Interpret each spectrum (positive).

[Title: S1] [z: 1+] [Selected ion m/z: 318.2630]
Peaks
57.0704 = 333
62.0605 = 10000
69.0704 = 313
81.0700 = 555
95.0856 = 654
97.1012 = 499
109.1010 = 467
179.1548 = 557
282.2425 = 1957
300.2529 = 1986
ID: Mass differences fit H2O to 300.2529, 2 H2O to 282.2425. Fragment formulas: 300.2529 C17H34NO3+, 282.2425 C17H32NO2+, 97.1012 C7H13+, 95.0856 C7H11+, 81.0700 C6H9+, 62.0605 C2H8NO+. Ion C17H36NO4+, likely [M+H]+ of C17H35NO4; structure open. Confidence 0.80. RT = 11.3 min

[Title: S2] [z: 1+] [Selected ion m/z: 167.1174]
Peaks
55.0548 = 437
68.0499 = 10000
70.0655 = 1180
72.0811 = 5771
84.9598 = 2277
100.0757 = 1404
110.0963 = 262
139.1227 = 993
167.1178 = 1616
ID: Peaks explained: 100.0757 C5H10NO+, 72.0811 C4H10N+, 68.0499 C4H6N+. Ion C9H15N2O+, likely [M+H]+ of C9H14N2O; structure open. Confidence 0.86. RT = 11.4 min

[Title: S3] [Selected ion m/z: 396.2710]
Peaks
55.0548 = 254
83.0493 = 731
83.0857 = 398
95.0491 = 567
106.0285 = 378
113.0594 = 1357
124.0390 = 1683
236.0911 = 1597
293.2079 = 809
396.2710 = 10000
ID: Best ion formula, uncertain: C20H39NNaO5+. This ion alone may not settle the call. Confidence 0.88. RT = 11.4 min

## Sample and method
Study design: Untargeted comparative metabolomics of C. elegans wild type and hacl-1 alpha-oxidation mutants, including citronellic acid supplementation and cyclopropane-lipid-deficient bacterial diet. These runs are pooled samples used for MS/MS acquisition.
Run type: pooled QC
Method: positive ionization, MS/MS, C18 HPLC-HRMS
Title: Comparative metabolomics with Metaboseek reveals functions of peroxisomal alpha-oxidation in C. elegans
Tags: metabolomics, C. elegans, alpha-oxidation, beta-oxidation, peroxisome, comparative
